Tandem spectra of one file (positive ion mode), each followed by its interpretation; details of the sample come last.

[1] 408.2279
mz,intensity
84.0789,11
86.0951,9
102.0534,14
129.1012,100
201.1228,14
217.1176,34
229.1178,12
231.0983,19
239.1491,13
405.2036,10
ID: By mass alone: 86.0951 C5H12N+. It comes off at 140 s.

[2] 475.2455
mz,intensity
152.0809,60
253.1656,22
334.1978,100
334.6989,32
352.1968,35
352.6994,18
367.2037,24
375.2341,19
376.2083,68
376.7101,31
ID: By mass alone: 152.0809 C7H10N3O+. It comes off at 142 s.

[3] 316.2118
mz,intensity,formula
84.0792,12,
86.0952,24,C5H12N+
102.0914,98,C5H12NO+
110.0701,13,
115.0390,14,C5H7O3+
123.1153,41,
130.0492,14,C5H8NO3+
140.1063,32,C8H14NO+
159.1121,100,
316.2143,23,precursor
ID: C16H30NO5+; most likely C16H29NO5 as [M+H]+. No structure assigned. This scan alone may not settle the call. (p = 0.85). It comes off at 142 s.
Ranked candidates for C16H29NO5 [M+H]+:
  COC(=O)CCC(=O)OCCN1C(C)(C)CC(O)CC1(C)C: 0.09
  CC1(C)CC(OC(=O)CCCC(=O)O)CC(C)(C)N1CCO (in silico): 0.03
  not listed: 0.88

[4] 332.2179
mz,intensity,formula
86.0966,34,C5H12N+
101.0701,14,C4H9N2O+
112.0868,10,C5H10N3+
128.1059,25,C7H14NO+
129.1014,30,
173.1279,100,C8H17N2O2+
174.1320,11,
211.1562,15,
255.1082,35,
290.1452,14,
ID: C15H30N3O5+; most likely C15H29N3O5 as [M+H]+. No structure assigned. This scan alone may not settle the call. (p = 0.92). It comes off at 145 s.
Ranked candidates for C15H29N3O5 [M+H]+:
  Thr-Val-Ile, CCC(C)C(NC(=O)C(NC(=O)C(N)C(C)O)C(C)C)C(=O)O: 0.17
  Thr-Val-Leu, CC(C)CC(NC(=O)C(NC(=O)C(N)C(C)O)C(C)C)C(=O)O: 0.16
  not listed: 0.67

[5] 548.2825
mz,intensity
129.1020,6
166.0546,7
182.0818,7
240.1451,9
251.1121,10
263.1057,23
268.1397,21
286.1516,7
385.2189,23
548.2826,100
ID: Unknown. It comes off at 146 s.

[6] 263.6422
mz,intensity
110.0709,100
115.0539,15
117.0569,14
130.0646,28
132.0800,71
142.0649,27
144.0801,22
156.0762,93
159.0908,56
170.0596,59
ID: No annotation. It comes off at 147 s.

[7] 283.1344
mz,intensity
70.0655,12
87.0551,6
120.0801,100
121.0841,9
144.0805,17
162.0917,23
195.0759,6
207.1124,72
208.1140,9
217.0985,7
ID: By mass alone: 70.0655 C4H8N+. It comes off at 148 s.

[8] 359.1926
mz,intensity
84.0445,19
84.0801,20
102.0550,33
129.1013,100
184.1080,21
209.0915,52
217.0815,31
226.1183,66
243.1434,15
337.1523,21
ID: By mass alone: 102.0550 C4H8NO2+, 84.0801 C5H10N+, 84.0445 C4H6NO+. It comes off at 149 s.

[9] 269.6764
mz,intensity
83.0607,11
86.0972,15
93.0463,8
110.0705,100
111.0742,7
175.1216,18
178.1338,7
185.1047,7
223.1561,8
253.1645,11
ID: No annotation. It comes off at 149 s.

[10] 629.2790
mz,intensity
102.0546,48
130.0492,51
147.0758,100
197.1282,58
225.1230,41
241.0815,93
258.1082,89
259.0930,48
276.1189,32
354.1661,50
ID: By mass alone: 147.0758 C5H11N2O3+, 130.0492 C5H8NO3+, 102.0546 C4H8NO2+. It comes off at 150 s.

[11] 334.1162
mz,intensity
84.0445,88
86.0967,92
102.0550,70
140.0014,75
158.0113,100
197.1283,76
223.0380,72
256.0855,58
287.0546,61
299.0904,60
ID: By mass alone: 102.0550 C4H8NO2+, 86.0967 C5H12N+, 84.0445 C4H6NO+. It comes off at 150 s.

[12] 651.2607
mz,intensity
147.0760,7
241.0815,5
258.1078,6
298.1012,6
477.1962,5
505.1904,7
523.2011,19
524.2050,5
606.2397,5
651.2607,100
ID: Mass differences fit CH3NO to 606.2397. By mass alone: 147.0760 C5H11N2O3+. Ranked ion formulas (unconfirmed): C28H39N6O12+ (score 0.14, explains 100%). It comes off at 150 s.

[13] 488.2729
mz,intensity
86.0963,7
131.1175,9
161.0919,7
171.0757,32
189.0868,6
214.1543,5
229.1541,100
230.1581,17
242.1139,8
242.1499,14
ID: By mass alone: 171.0757 C7H11N2O3+, 86.0963 C5H12N+. It comes off at 151 s.

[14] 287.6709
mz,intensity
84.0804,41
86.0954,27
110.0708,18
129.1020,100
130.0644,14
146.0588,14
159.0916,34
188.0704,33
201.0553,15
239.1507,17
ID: By mass alone: 86.0954 C5H12N+, 84.0804 C5H10N+. It comes off at 152 s.

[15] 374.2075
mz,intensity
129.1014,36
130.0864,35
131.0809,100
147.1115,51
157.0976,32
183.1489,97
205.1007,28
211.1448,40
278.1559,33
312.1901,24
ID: By mass alone: 147.1115 C6H15N2O2+, 131.0809 C5H11N2O2+, 130.0864 C6H12NO2+. Ranked ion formulas (unconfirmed): C20H28N3O4+ (score 0.19, explains 74%). It comes off at 153 s.

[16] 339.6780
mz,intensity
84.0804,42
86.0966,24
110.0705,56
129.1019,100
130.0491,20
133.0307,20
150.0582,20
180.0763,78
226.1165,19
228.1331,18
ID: By mass alone: 130.0491 C5H8NO3+, 110.0705 C5H8N3+, 86.0966 C5H12N+, 84.0804 C5H10N+. It comes off at 154 s.

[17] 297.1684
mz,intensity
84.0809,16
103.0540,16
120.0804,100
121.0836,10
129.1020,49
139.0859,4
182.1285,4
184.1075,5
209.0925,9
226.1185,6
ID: By mass alone: 120.0804 C8H10N+, 103.0540 C8H7+, 84.0809 C5H10N+. It comes off at 155 s.

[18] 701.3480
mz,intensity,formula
187.0712,20,
198.0871,23,C8H12N3O3+
229.1546,100,C11H21N2O3+
315.1300,42,
327.1306,21,
384.1522,73,
402.1624,26,
455.1892,86,
456.1902,19,
473.2001,43,
ID: C29H49N8O12+; most likely C29H48N8O12 as [M+H]+. No structure assigned. Likely class: Polypeptides. (p = 0.89). It comes off at 155 s.
Ranked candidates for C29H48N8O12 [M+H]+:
  CC(C)CC(NC(=O)C1CCCN1C(=O)C(C)NC(=O)C(CO)NC(=O)C(CCC(N)=O)NC(=O)C(C)NC(=O)C(N)CC(=O)O)C(=O)O: 0.30
  not listed: 0.70

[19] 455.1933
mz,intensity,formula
130.0647,23,C9H8N+
132.0803,17,C9H10N+
136.0749,33,C8H10NO+
156.0802,20,C11H10N+
159.0915,100,C10H11N2+
170.0595,41,C11H8NO+
187.0871,17,C11H11N2O+
250.1221,17,C17H16NO+
305.1285,25,C19H17N2O2+
322.1546,24,C19H20N3O2+
ID: [M+H]+ of C23H26N4O6; probably NC(Cc1c[nH]c2ccccc12)C(=O)NC(Cc1ccc(O)cc1)C(=O)NC(CO)C(=O)O or a near isomer. Likely class: Polypeptides. (p = 0.70). It comes off at 155 s.
Ranked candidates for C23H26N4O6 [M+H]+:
  NC(Cc1c[nH]c2ccccc12)C(=O)NC(Cc1ccc(O)cc1)C(=O)NC(CO)C(=O)O: 0.70
  not listed: 0.30

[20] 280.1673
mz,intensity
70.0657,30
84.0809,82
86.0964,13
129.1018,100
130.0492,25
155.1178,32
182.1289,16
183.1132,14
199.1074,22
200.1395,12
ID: By mass alone: 155.1178 C8H15N2O+, 86.0964 C5H12N+, 84.0809 C5H10N+, 70.0657 C4H8N+. It comes off at 156 s.

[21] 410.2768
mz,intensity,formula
84.0817,22,
129.1021,13,
181.1327,100,C10H17N2O+
182.1309,13,
265.1547,17,C14H21N2O3+
269.1976,25,
280.1631,24,C14H22N3O3+
295.2100,16,C15H27N4O2+
392.2683,18,
410.2765,22,precursor
ID: C20H36N5O4+; most likely C20H35N5O4 as [M+H]+. No structure assigned. (p = 0.77). It comes off at 157 s.

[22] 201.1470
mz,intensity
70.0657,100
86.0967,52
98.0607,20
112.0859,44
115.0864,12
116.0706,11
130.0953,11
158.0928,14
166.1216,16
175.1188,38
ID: No annotation. It comes off at 159 s.

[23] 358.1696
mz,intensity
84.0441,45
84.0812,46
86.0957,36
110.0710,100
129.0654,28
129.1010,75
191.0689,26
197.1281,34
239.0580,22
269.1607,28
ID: By mass alone: 129.0654 C5H9N2O2+, 86.0957 C5H12N+, 84.0812 C5H10N+, 84.0441 C4H6NO+. It comes off at 159 s.

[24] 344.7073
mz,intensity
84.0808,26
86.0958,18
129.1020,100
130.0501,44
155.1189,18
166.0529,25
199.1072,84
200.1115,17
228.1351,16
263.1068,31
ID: By mass alone: 130.0501 C5H8NO3+, 86.0958 C5H12N+, 84.0808 C5H10N+. It comes off at 160 s.

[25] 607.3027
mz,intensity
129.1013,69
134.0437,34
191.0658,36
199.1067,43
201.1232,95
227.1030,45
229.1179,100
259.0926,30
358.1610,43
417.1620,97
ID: Not annotated. It comes off at 160 s.

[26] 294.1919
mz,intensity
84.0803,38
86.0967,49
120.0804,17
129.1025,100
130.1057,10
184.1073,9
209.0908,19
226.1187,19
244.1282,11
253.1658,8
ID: By mass alone: 120.0804 C8H10N+, 86.0967 C5H12N+, 84.0803 C5H10N+. It comes off at 161 s.

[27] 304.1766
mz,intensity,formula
84.0450,5,C4H6NO+
84.0810,35,C5H10N+
86.0967,23,C5H12N+
120.0809,12,C8H10N+
129.1020,100,
130.1043,7,
157.1337,8,C8H17N2O+
240.1344,15,
277.1546,5,
294.1825,7,
ID: Ion formula probably C15H22N5O2+. This spectrum alone may not be enough to confirm it. (p = 0.80). It comes off at 163 s.
Ranked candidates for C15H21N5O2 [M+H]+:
  N=C(N)NCCCC1NC(=O)C(Cc2ccccc2)NC1=O: 0.31
  not listed: 0.69

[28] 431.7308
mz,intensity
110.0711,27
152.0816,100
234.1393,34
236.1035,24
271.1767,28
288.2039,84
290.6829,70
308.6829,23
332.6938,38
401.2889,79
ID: Unknown. It comes off at 163 s.

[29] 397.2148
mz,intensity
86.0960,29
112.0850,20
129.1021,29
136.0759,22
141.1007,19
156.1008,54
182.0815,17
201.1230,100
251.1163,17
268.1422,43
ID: By mass alone: 136.0759 C8H10NO+, 86.0960 C5H12N+. Ranked ion formulas (unconfirmed): C20H33N2O4S+ (score 0.19, explains 80%). It comes off at 163 s.

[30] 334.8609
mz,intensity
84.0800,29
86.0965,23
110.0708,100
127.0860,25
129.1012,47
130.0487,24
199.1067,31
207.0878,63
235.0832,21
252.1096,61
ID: By mass alone: 130.0487 C5H8NO3+, 86.0965 C5H12N+, 84.0800 C5H10N+. It comes off at 163 s.

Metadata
Organism: Homo sapiens
Acquired on: maXis
Study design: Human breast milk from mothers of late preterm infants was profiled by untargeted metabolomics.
Preparation in this study: Milk extracted with ethanol; C18 reversed-phase UPLC on a Bruker maXis Impact, positive mode LC-MS/MS.
Run details: material: breast milk; extract: ethanol; method: C18 RP-UPLC, positive mode, Bruker maXis Impact; clinical group: healthy
